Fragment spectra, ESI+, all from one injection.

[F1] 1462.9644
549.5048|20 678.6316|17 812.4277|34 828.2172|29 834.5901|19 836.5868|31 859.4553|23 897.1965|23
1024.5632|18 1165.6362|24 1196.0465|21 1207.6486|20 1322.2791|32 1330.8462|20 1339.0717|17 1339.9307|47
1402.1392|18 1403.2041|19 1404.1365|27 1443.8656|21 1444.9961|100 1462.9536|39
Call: Best ion formula, uncertain: C81H142NO17P2+. Much of the strong signal is not assigned to this ion. Retention time: 64.0 min.

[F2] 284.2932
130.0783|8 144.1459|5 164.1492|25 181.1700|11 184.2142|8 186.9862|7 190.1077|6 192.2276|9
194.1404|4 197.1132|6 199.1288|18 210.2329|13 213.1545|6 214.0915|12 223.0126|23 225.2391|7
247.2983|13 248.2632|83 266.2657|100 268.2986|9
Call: Best ion formula, uncertain: C18H38NO+. Much of the strong signal is not assigned to this ion. Retention time: 64.0 min.

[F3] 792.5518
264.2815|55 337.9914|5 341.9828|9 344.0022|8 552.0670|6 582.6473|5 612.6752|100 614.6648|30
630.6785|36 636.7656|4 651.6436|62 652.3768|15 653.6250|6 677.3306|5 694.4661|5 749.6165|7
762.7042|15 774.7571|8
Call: Ion formula C45H79NO8P+; adduct and structure open. A better scan would help confirm this. Much of the strong signal is not assigned to this ion. Retention time: 64.0 min.

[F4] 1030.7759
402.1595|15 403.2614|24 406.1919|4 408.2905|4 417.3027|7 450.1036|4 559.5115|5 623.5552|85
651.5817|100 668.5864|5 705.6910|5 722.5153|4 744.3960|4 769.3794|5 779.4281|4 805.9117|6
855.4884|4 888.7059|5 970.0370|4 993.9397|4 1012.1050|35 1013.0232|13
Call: Best ion formula, uncertain: C61H109NO9P+. A better scan would help confirm this. Retention time: 64.1 min.
Peak assignments: m/z 888.7059 C50H99NO9P+; m/z 705.6910 C50H89O+; m/z 651.5817 C41H80O3P+; m/z 408.2905 C27H38NO2+
Possible structures for C61H108NO9P [M+H]+ (probability): CCC=CCC=CCC=CCCCCCCCCCC(=O)OCC(COP(=O)(O)OCCNC(=O)CCCCCCCCCCCCCCC)OC(=O)CCCCCCCCCC=CCC=CCC=CCC (0.06); CCC=CCC=CCC=CCC=CCC=CCC=CCCCCCCCCCCCCCCCCC(=O)OCC(COP(=O)(O)OCCNC(=O)CCCCCCCCCCCCCCC)OC(=O)CCC (0.03); CCC=CCC=CCC=CCCCCCCCCCC(=O)OC(COC(=O)CCCCCCC=CCC=CCC=CCCCCC)COP(=O)(O)OCCNC(=O)CCCCCCCCCCCCCCC (0.03); none of these (0.88)

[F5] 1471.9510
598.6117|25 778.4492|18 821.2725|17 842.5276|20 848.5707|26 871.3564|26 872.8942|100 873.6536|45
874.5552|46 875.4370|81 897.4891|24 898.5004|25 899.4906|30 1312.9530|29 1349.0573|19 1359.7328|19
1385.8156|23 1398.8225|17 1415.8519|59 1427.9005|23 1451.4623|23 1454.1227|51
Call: Best ion formula, uncertain: C81H142NaO17P2+. A better scan would help confirm this. Much of the strong signal is not assigned to this ion. Retention time: 64.2 min.

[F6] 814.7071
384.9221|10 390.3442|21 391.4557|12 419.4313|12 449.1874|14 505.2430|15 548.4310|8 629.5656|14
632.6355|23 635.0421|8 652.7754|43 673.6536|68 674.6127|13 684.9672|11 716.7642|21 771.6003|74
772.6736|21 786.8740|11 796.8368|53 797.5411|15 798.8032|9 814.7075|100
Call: Best ion formula, uncertain: C48H96NO8+. A better scan would help confirm this. Much of the strong signal is not assigned to this ion. Retention time: 64.3 min.

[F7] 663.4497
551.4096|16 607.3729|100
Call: Ion formula C42H64O4P+; adduct and structure open. A better scan would help confirm this. Retention time: 64.3 min.

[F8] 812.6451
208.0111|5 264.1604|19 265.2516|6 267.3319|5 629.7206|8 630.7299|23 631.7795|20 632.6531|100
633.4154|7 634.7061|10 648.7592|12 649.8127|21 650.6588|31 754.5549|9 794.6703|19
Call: Ion formula C47H91NO7P+; adduct and structure open. A better scan would help confirm this. Retention time: 64.4 min.

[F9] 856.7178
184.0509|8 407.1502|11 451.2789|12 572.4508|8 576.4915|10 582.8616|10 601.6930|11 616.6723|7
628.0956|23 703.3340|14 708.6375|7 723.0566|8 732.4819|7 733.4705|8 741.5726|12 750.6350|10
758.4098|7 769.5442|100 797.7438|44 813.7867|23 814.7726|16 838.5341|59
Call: Best ion formula, uncertain: C50H98NO9+. Another ion of the same compound would help confirm this. Retention time: 64.5 min.

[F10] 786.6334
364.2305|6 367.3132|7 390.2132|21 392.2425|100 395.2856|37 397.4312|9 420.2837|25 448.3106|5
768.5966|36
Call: Ion formula C45H89NO7P+; adduct and structure open. A better scan would help confirm this. Retention time: 64.5 min.

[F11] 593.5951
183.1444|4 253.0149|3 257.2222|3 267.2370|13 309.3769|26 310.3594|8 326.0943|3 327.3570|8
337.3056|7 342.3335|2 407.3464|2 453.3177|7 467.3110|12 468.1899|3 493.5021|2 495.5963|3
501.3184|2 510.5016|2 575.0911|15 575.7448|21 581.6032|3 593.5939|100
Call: Ion formula C38H77N2O2+; adduct and structure open. A better scan would help confirm this. Retention time: 64.5 min.

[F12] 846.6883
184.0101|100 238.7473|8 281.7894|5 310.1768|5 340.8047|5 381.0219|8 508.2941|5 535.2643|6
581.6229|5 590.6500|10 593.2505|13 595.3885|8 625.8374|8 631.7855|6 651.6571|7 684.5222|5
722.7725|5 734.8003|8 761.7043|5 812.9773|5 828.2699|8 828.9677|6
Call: Best ion formula, uncertain: C48H97NO8P+. A better scan would help confirm this. Retention time: 64.5 min.

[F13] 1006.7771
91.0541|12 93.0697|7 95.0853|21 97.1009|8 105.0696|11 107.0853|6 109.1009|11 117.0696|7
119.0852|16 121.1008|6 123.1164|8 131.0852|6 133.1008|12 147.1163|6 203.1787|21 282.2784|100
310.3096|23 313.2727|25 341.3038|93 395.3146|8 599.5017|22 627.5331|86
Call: Best ion formula, uncertain: C59H109NO9P+. Retention time: 64.6 min.
Peak assignments: m/z 627.5331 C41H71O4+; m/z 599.5017 C39H67O4+; m/z 395.3146 C24H43O4+; m/z 341.3038 C21H41O3+; m/z 313.2727 C19H37O3+; m/z 310.3096 C20H40NO+; m/z 282.2784 C18H36NO+; m/z 203.1787 C15H23+; m/z 147.1163 C11H15+; m/z 133.1008 C10H13+; m/z 131.0852 C10H11+; m/z 123.1164 C9H15+; m/z 121.1008 C9H13+; m/z 119.0852 C9H11+; m/z 117.0696 C9H9+; m/z 109.1009 C8H13+; m/z 107.0853 C8H11+; m/z 105.0696 C8H9+; m/z 97.1009 C7H13+; m/z 95.0853 C7H11+; m/z 93.0697 C7H9+; m/z 91.0541 C7H7+
Possible structures for C59H108NO9P [M+H]+ (probability): CCCCCC=CCC=CCC=CCC=CCCCC(=O)OC(COC(=O)CCCCCCCCCCCCCCCCC)COP(=O)(O)OCCNC(=O)CCCCCCCCCCCCCCC (0.25); CCCCCC=CCC=CCC=CCC=CCCCC(=O)OCC(COP(=O)(O)OCCNC(=O)CCCCCCCCCCCCCCC)OC(=O)CCCCCCCCCCCCCCCCC (0.20); none of these (0.55)

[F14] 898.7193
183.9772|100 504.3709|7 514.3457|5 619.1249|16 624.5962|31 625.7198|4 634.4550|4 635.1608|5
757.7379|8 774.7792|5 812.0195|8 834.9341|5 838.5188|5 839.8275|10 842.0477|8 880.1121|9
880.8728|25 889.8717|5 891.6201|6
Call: Best ion formula, uncertain: C52H101NO8P+. A better scan would help confirm this. Retention time: 64.6 min.
Peak assignments: m/z 757.7379 C51H97O3+

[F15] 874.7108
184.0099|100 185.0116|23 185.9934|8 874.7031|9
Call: Best ion formula, uncertain: C50H99NO8P+. What was isolated is the M+2 isotope of that ion. Retention time: 64.7 min.

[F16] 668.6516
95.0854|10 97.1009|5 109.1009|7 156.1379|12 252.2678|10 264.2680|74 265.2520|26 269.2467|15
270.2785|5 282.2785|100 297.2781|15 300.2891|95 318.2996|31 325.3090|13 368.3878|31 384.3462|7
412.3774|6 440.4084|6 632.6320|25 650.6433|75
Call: Likely the lipid Cer 42:0;O3 (C42H85NO4, [M+H]+). Retention time: 64.7 min.
Peak assignments: m/z 650.6433 C42H84NO3+ (loss of H2O); m/z 632.6320 C42H82NO2+ (loss of 2 H2O); m/z 440.4084 C27H54NO3+; m/z 412.3774 C25H50NO3+; m/z 384.3462 C23H46NO3+; m/z 368.3878 C24H50NO+; m/z 325.3090 C21H41O2+; m/z 318.2996 C18H40NO3+; m/z 300.2891 C18H38NO2+; m/z 297.2781 C19H37O2+; m/z 282.2785 C18H36NO+; m/z 270.2785 C17H36NO+; m/z 269.2467 C17H33O2+; m/z 265.2520 C18H33O+; m/z 264.2680 C18H34N+; m/z 252.2678 C17H34N+; m/z 156.1379 C9H18NO+; m/z 109.1009 C8H13+; m/z 97.1009 C7H13+; m/z 95.0854 C7H11+

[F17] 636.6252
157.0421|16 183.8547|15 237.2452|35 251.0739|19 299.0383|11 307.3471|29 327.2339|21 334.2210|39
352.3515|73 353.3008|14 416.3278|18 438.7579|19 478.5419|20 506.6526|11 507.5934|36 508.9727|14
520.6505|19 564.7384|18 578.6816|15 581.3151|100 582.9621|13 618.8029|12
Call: Best ion formula, uncertain: C41H82NO3+. Much of the strong signal is not assigned to this ion. Retention time: 64.7 min.

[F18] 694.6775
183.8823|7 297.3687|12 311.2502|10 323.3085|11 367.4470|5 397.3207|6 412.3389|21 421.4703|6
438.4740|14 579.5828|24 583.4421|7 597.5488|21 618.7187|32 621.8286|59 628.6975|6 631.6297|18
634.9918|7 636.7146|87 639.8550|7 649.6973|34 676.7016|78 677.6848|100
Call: Reads as inorganic or metal-containing ion. Retention time: 64.7 min.

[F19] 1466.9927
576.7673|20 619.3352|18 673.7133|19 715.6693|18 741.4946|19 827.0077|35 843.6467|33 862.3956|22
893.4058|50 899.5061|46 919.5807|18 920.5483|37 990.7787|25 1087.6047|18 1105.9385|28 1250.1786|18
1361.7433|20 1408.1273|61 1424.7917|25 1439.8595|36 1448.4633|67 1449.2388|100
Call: Best ion formula, uncertain: C81H144NO17P2+. What was isolated is the M+2 isotope of that ion. Retention time: 64.8 min.

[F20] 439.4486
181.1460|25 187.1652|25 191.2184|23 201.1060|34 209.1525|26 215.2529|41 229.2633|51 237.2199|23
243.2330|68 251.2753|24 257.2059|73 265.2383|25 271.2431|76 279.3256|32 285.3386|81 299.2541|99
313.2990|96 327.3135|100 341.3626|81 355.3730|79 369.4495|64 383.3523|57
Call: Ion formula C29H59O2+; adduct and structure open. A better scan would help confirm this. Much of the strong signal is not assigned to this ion. Retention time: 64.8 min.

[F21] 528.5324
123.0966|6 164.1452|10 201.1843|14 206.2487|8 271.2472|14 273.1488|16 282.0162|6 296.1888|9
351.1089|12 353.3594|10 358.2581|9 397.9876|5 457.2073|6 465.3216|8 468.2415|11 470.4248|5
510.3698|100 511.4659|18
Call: Best ion formula, uncertain: C33H70NO3+. A better scan would help confirm this. Retention time: 64.8 min.

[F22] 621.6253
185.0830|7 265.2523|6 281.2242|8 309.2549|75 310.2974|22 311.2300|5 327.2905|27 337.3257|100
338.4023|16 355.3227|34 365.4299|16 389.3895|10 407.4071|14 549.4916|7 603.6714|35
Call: Ion formula C40H81N2O2+; adduct and structure open. A better scan would help confirm this. Much of the strong signal is not assigned to this ion. Retention time: 64.8 min.

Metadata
Sample origin: Mus musculus
Instrument: LTQ Orbitrap Velos
Sample metadata: treatment: wild-type West Nile virus; material: brain cortex; strain: C57BL/6J; time: 6 days; extract: MPLEx chloroform/methanol, lipid phase; method: LC-MS/MS lipidomics, positive mode, C18 150 mm
Title: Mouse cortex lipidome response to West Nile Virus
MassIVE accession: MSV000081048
